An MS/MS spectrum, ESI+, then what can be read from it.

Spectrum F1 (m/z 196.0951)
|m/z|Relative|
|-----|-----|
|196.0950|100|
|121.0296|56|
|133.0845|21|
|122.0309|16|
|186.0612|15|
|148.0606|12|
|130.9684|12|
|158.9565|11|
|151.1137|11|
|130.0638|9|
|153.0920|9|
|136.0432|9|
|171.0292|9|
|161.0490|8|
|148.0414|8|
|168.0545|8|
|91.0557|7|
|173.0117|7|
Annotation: Ion formula probably C8H15NNaO3+. This ion alone may not settle the call. tR 3.8 min.

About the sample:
Source: Mus musculus
MS platform: maXis 4G
Preparation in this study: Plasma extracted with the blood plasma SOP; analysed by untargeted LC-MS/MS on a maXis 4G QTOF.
Group: specific-pathogen-free mouse
Title: Nobel twin study blood plasma
Keywords: blood, serum, twins, NAFLD, Cirrhosis
Repository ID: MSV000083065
